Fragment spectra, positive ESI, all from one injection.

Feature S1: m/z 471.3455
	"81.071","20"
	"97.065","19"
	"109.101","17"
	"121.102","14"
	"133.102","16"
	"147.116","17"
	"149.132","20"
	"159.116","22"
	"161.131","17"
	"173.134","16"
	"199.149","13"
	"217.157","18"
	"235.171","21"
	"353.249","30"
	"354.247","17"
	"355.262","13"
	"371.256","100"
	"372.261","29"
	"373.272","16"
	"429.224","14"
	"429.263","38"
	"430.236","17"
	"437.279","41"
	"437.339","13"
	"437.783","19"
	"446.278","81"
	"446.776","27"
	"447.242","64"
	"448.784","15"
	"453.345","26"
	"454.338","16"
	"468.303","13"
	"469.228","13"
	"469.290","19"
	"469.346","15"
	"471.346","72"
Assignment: Tentative composition C30H47O4+. Elutes at 310 s.

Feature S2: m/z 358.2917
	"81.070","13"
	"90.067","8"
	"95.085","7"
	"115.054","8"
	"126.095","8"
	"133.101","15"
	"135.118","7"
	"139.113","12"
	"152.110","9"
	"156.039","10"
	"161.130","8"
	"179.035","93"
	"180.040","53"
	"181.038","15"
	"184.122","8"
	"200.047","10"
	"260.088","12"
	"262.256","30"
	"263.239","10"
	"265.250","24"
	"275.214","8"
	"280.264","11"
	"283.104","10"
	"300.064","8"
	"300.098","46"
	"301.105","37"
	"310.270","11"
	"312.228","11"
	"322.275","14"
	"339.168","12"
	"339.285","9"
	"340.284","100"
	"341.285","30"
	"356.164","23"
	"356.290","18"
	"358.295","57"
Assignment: Low-mass fragments fit 139.113 C9H15O+, 135.118 C10H15+, 133.101 C10H13+, 115.054 C9H7+, 81.070 C6H9+. Elutes at 427 s.

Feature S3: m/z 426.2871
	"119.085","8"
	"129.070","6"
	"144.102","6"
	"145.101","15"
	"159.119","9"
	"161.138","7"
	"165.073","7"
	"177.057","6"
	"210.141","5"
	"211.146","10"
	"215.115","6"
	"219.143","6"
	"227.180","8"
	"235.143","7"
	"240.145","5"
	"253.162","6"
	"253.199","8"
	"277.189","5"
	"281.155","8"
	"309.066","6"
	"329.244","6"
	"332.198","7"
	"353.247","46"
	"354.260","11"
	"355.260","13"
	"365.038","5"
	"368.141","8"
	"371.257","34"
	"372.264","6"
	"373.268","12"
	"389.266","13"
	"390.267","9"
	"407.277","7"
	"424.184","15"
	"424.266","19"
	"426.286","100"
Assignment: Mass differences fit 2 H2O to 390.267. Low-mass fragments fit 129.070 C10H9+. Elutes at 300 s.

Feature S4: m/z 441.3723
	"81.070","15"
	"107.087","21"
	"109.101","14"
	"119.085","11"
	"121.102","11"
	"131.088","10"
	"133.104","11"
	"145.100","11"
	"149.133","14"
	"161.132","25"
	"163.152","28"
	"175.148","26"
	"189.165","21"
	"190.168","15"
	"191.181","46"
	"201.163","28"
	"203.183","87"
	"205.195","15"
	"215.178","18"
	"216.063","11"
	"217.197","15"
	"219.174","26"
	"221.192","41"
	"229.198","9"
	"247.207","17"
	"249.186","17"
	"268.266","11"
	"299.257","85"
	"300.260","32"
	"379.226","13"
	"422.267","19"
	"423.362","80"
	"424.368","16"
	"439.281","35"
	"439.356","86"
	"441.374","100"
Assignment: The ion is C30H49O2+. Elutes at 434 s.

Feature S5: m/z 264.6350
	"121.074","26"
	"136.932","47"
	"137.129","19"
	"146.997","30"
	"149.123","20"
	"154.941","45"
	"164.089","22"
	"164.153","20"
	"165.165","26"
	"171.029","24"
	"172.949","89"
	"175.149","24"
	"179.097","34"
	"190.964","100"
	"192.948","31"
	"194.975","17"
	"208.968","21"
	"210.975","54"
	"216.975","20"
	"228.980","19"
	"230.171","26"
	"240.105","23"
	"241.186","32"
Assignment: Likely inorganic or metal-containing ion. This scan alone may not settle the call. Estimated probability 0.73. Elutes at 447 s.

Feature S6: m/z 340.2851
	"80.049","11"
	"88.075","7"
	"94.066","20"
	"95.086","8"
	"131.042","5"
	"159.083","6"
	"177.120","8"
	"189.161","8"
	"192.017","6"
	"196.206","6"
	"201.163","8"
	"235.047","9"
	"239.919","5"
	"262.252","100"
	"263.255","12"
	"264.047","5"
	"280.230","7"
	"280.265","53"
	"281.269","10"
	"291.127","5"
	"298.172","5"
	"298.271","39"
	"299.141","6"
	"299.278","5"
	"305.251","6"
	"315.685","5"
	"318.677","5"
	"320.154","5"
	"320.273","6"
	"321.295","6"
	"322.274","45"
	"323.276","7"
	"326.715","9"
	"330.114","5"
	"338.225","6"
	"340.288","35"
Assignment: Likely formula C20H37NO3 ([M+H]+, ion C20H38NO3+). Elutes at 417 s.

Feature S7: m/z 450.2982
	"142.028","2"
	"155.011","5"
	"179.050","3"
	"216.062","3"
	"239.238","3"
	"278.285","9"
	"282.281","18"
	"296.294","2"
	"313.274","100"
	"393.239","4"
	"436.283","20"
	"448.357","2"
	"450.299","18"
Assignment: Formula candidates: C22H45NO6P+ (score 0.46, explains 84%). Elutes at 449 s.

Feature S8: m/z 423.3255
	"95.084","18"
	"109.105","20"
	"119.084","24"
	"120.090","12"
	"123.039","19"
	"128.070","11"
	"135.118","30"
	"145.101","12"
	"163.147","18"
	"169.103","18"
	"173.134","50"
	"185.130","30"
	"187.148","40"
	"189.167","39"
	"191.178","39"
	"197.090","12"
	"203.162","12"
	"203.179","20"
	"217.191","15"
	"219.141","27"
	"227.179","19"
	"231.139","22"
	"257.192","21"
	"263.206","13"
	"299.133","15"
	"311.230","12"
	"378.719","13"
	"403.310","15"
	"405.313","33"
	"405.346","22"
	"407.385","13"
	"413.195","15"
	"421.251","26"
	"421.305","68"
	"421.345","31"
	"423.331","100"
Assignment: Low-mass fragments fit 173.134 C13H17+, 145.101 C11H13+, 135.118 C10H15+. Elutes at 376 s.

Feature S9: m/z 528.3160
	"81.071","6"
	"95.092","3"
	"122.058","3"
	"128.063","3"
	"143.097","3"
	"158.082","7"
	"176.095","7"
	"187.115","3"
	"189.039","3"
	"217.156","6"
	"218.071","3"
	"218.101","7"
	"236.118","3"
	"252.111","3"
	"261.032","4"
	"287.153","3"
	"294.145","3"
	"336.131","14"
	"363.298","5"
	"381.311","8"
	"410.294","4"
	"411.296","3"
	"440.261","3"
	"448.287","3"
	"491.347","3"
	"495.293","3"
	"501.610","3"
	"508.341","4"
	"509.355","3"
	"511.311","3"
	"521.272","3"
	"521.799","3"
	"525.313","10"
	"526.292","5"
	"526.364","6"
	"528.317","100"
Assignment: Low-mass fragments fit 158.082 C7H12NO3+, 81.071 C6H9+. Elutes at 359 s.

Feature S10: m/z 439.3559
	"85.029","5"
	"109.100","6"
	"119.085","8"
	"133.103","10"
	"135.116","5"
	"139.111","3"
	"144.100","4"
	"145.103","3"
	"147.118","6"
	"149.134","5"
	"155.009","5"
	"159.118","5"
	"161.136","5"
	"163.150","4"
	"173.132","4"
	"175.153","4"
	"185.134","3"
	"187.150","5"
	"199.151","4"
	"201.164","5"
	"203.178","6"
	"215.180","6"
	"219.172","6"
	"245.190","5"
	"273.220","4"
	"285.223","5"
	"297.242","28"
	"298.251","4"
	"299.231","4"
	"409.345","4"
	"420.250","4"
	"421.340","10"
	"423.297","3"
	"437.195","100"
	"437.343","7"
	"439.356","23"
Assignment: Tentative composition C30H47O2+. This scan alone may not settle the call. Much of the strong signal is not assigned to this ion. Elutes at 387 s.

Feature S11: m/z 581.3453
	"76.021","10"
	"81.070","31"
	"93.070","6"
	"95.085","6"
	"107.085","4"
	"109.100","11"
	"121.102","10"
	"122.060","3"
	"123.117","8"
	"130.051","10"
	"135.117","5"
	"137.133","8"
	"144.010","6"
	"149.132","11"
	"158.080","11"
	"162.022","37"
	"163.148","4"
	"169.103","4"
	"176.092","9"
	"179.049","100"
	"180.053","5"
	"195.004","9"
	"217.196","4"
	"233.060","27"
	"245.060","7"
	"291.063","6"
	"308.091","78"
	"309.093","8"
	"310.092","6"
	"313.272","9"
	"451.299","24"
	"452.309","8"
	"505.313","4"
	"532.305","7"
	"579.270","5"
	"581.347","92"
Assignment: Tentative composition C30H50N3O6S+. The selected precursor is its M+1 isotope peak. Estimated probability 0.68. Elutes at 441 s.

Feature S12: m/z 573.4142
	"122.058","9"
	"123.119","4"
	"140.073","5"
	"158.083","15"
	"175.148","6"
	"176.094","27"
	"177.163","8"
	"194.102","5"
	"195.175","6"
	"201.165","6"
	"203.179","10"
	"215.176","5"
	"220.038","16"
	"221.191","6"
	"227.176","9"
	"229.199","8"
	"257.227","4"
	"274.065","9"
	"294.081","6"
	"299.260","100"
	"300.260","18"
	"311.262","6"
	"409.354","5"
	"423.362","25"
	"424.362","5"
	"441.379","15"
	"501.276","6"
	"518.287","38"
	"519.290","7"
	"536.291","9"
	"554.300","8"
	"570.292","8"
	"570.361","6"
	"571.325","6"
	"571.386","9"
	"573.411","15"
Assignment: Tentative composition C35H57O6+. Estimated probability 0.59. Elutes at 405 s.
Assigned peaks: 175.148: C13H19+; 177.163: C13H21+; 195.175: C13H23O+; 201.165: C15H21+; 203.179: C15H23+; 220.038: C11H8O5+•; 221.191: C15H25O+; 257.227: C19H29+; 299.260: C18H35O3+; 423.362: C30H47O+; 573.411: precursor

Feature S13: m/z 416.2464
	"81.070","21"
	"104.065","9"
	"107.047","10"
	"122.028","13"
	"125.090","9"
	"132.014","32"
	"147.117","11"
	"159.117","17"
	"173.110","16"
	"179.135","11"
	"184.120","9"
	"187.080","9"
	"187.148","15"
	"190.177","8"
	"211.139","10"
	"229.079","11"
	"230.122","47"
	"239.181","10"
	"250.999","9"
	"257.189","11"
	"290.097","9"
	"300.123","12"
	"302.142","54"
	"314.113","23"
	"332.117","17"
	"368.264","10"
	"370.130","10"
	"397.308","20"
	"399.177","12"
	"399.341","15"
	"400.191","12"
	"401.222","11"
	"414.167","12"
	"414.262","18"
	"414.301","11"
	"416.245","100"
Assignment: Low-mass fragments fit 159.117 C12H15+, 147.117 C11H15+, 81.070 C6H9+. Elutes at 301 s.

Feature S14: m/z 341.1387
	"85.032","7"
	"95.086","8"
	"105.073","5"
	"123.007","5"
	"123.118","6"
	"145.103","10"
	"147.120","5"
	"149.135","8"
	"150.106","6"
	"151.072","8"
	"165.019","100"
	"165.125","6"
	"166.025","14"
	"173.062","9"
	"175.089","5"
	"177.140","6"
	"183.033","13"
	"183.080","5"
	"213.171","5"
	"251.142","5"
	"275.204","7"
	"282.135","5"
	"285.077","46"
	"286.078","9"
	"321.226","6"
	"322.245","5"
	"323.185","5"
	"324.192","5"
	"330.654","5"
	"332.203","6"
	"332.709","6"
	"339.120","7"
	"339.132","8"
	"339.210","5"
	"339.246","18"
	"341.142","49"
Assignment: Tentatively 8-Prenylnaringenin, CC(C)=CCc1c(O)cc(O)c2c1OC(c1ccc(O)cc1)CC2=O or a related isomer (C20H20O5, [M+H]+). Estimated probability 0.54. Elutes at 360 s.
Chance of each structure for C20H20O5 [M+H]+: 0.30 CC(C)=CCc1c(O)cc2c(c1O)C(=O)CC(c1cccc(O)c1)O2; 0.11 8-Prenylnaringenin, CC(C)=CCc1c(O)cc(O)c2c1OC(c1ccc(O)cc1)CC2=O; 0.08 CC(C)=CCc1c(O)c(O)cc2c1OC(c1ccc(O)cc1)CC2=O; 0.07 CC(C)=CCc1c(O)cc2c(c1O)C(=O)CC(c1ccccc1O)O2; 0.05 6-Prenylnaringenin, CC(C)=CCc1c(O)cc2c(c1O)C(=O)CC(c1ccc(O)cc1)O2; 0.39 not listed
Assigned peaks: 95.086: C7H11+; 123.118: C9H15+; 165.019: C8H5O4+; 183.080: C13H11O+; 251.142: C18H19O+ (loss of C2H2O4); 285.077: C16H13O5+ (loss of C4H8); 341.142: precursor

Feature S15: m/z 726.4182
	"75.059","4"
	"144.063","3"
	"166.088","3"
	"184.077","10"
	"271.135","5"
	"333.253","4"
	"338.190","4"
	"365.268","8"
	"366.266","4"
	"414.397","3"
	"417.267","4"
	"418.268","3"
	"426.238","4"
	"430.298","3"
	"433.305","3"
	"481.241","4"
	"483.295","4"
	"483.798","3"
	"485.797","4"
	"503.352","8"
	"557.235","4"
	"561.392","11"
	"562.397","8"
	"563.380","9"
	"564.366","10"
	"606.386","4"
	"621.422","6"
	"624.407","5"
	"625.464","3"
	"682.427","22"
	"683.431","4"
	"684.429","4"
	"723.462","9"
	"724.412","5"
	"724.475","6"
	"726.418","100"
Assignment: Mass differences fit CO2 to 682.427, C6H10O5 to 564.366. Low-mass fragments fit 166.088 C9H12NO2+. Elutes at 476 s.

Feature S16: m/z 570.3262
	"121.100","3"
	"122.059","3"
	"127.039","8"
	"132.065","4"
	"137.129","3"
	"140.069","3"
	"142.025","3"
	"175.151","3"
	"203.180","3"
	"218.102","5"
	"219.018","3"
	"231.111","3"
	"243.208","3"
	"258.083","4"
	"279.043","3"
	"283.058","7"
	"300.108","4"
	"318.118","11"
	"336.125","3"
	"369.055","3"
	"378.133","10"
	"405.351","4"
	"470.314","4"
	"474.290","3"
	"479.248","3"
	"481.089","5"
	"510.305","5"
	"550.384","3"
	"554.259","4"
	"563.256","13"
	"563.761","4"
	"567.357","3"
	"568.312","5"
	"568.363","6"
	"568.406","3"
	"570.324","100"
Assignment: Mass differences fit C2H4O2 to 510.305. Low-mass fragments fit 132.065 C5H10NO3+. Elutes at 375 s.

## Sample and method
Organism or sample type: Mus musculus
Instrument: maXis
Preparation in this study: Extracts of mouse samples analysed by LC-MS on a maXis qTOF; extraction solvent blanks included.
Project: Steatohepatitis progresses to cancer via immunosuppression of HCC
Keywords: HCC, NAFLD, NASH
